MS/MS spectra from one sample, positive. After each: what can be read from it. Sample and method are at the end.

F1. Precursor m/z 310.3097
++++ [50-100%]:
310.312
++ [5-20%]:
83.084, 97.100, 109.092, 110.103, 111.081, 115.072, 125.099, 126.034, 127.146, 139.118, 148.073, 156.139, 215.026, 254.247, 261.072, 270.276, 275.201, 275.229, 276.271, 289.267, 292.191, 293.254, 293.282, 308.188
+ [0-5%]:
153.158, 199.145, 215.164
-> Mass differences fit NH3 to 293.282. Small ions: 97.100 C7H13+, 83.084 C6H11+. No formula scored well. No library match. Retention 7.8 min.

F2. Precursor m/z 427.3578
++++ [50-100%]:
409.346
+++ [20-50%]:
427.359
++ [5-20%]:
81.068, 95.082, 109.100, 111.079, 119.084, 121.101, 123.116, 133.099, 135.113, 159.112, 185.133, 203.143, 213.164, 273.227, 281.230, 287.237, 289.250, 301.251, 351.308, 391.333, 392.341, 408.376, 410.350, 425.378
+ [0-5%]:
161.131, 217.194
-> The ion is C29H47O2+. This scan alone may not settle the call. Retention 7.8 min.

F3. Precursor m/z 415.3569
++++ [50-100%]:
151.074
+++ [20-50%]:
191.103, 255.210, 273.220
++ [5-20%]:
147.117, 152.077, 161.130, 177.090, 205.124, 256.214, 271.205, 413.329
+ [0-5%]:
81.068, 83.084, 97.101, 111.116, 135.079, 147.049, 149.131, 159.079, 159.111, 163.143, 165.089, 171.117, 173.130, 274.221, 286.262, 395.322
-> Ion formula probably C28H47O2+. Estimated probability 0.76. Retention 7.8 min.
Peak formulas, by exact mass: m/z 83.084 C6H11+; m/z 147.117 C11H15+; m/z 151.074 C9H11O2+; m/z 165.089 C10H13O2+; m/z 177.090 C11H13O2+; m/z 273.220 C19H29O+
Structure candidates for C28H46O2 [M+H]+, most likely first: CC(C)=CCCC(C)CCCC(C)CCCC1(C)CCc2cc(O)c(C)c(C)c2O1 0.14; CC(=CCCC(C)CCCC1(C)CCc2cc(O)c(C)c(C)c2O1)CCCC(C)C 0.12; CC(=CCCC1(C)CCc2cc(O)c(C)c(C)c2O1)CCCC(C)CCCC(C)C 0.12; CC(=CCCC(C)CCCC1(C)CCc2c(C)c(O)cc(C)c2O1)CCCC(C)C 0.11; CC(C)=CCCC(C)CCCC(C)CCCC1(C)CCc2c(C)c(O)cc(C)c2O1 0.06; something else 0.45

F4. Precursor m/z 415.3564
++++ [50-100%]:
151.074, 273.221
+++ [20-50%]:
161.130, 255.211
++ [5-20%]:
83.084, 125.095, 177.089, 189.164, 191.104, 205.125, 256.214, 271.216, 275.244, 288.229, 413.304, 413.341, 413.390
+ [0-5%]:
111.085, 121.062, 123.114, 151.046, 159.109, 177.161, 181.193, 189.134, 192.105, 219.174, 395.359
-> Likely formula C28H46O2 ([M+H]+, ion C28H47O2+). Retention 7.8 min.

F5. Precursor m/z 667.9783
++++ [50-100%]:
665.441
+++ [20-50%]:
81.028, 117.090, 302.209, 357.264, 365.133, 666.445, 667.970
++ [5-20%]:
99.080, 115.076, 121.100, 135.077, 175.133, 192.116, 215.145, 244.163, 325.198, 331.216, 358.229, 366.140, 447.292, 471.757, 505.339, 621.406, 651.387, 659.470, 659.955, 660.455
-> Small ions: 121.100 C9H13+, 99.080 C6H11O+. No formula scored well. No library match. Retention 7.9 min.

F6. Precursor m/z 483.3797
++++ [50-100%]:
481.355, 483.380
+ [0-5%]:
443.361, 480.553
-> Ion formula probably C30H52NaO3+. This scan alone may not settle the call. Retention 7.7 min.

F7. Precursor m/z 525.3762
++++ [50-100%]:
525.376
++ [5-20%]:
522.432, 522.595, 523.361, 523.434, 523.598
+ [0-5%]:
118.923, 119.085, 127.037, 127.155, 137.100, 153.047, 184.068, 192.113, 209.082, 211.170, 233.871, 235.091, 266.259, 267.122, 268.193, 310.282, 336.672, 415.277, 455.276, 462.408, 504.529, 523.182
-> Small ions: 119.085 C9H11+. No formula scored well. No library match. Retention 7.7 min.

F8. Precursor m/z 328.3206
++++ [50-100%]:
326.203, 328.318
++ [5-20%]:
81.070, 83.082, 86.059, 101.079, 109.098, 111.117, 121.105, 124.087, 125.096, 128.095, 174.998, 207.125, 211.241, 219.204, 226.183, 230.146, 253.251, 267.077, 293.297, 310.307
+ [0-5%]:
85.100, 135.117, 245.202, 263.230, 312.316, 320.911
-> The ion is C20H42NO2+. Retention 7.8 min.

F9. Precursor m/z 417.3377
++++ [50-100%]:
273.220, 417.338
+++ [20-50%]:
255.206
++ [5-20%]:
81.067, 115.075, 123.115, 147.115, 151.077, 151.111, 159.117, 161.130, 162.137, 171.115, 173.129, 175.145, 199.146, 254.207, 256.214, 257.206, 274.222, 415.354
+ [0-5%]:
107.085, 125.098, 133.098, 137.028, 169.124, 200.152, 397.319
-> Small ions: 171.115 C13H15+, 151.111 C10H15O+, 147.115 C11H15+, 123.115 C9H15+, 115.075 C6H11O2+, 107.085 C8H11+. No formula scored well. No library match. Retention 7.8 min.

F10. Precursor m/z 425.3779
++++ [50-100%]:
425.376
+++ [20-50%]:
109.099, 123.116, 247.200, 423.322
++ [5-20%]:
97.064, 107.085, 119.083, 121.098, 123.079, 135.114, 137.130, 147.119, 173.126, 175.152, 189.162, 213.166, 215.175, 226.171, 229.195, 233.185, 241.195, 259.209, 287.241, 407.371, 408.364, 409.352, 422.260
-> Ion formula probably C30H49O+. Retention 7.7 min.

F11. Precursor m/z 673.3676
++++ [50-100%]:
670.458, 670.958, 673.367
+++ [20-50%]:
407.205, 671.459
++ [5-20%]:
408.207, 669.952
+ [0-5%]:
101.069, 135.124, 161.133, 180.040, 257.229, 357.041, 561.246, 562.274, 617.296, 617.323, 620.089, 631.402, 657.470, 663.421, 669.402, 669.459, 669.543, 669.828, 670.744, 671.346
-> Ion formula probably C39H54NaO8+. This ion alone may not settle the call. Some main peaks are unassigned, so the spectrum may be mixed. Retention 7.9 min.

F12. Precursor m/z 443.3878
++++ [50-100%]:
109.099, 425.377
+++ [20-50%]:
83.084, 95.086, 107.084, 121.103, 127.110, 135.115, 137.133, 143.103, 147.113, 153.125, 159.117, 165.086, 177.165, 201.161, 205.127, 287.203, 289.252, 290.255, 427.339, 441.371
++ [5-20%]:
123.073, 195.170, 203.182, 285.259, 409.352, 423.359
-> Small ions: 135.115 C10H15+, 107.084 C8H11+, 83.084 C6H11+. No formula scored well. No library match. Retention 7.7 min.

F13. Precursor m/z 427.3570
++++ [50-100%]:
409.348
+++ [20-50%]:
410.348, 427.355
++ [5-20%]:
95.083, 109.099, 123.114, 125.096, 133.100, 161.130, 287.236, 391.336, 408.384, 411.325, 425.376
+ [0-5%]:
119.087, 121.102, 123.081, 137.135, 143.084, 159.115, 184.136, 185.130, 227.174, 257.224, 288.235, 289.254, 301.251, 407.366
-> Ion formula probably C29H47O2+. Retention 7.8 min.

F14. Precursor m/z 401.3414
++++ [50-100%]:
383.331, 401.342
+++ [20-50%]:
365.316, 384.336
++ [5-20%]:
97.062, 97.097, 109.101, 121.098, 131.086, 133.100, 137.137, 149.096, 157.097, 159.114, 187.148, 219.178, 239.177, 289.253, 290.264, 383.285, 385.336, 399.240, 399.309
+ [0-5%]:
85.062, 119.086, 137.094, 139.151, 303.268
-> Small ions: 149.096 C10H13O+, 133.100 C10H13+, 109.101 C8H13+. No formula scored well. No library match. Retention 7.7 min.

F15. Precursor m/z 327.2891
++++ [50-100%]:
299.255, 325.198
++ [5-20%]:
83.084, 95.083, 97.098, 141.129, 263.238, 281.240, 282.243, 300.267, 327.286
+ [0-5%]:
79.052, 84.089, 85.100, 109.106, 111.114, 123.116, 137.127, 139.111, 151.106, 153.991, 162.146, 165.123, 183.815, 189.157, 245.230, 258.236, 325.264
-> Ion formula probably C20H39O3+. Some main peaks are unassigned, so the spectrum may be mixed. Retention 7.7 min.

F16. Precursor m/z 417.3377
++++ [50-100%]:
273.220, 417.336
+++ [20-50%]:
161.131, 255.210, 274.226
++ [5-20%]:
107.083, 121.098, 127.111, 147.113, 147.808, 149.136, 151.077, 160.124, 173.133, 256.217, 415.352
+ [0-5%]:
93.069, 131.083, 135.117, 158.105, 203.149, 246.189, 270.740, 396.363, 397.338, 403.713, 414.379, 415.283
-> Small ions: 161.131 C12H17+, 127.111 C8H15O+. No formula scored well. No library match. Retention 7.8 min.

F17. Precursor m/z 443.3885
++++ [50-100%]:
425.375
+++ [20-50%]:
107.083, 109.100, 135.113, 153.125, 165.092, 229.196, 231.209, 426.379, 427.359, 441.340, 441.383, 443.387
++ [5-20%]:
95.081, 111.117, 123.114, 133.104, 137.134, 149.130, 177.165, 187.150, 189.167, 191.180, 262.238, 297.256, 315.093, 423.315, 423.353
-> The ion is C30H51O2+. Some main peaks are unassigned, so the spectrum may be mixed. Retention 7.7 min.

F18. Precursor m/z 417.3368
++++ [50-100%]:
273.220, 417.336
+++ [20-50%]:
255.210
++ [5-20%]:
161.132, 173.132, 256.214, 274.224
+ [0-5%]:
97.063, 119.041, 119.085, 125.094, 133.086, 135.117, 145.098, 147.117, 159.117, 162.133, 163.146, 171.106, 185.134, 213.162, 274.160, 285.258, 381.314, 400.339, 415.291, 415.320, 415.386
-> The ion is C27H45O3+. This scan alone may not settle the call. Estimated probability 0.95. Retention 7.7 min.
Peak formulas, by exact mass: m/z 97.063 C6H9O+; m/z 119.085 C9H11+; m/z 161.132 C12H17+; m/z 173.132 C13H17+; m/z 213.162 C16H21+; m/z 273.220 C19H29O+; m/z 417.336 C27H45O3+ (precursor)
Structure candidates for C27H44O3 [M+H]+, most likely first: Tigogenin, CC1CCC2(OC1)OC1CC3C4CCC5CC(O)CCC5(C)C4CCC3(C)C1C2C 0.24; CC1=C(CCC(C)CO)OC2CC3C4CCC5CC(O)CCC5(C)C4CCC3(C)C12 0.12; CC1CCC2(OC1)OC1CC3C4CCC5CCC(O)CC5(C)C4CCC3(C)C1C2C 0.11; CC(C)C=CC1(O)OC2CC3C4CCC5CC(O)CCC5(C)C4CCC3(C)C2C1C 0.07; CC1CCC2(OC1)OC1CC3C4CCC5CCCCC5(C)C4CC(O)C3(C)C1C2C 0.05; something else 0.41

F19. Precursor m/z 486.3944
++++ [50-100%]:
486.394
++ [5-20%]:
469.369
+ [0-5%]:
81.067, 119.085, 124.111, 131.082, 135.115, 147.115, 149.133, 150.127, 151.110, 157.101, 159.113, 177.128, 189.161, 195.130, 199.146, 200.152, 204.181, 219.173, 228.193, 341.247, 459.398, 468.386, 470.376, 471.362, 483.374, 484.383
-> Small ions: 157.101 C12H13+, 150.127 C10H16N+, 147.115 C11H15+, 124.111 C8H14N+, 119.085 C9H11+. No formula scored well. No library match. Retention 7.9 min.

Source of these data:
Sample origin: Homo sapiens
MS platform: maXis
Preparation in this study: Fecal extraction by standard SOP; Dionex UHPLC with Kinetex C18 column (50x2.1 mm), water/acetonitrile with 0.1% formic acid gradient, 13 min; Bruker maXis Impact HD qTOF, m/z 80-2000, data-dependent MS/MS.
Material: feces
Dataset: Danone fermentation study
Accession: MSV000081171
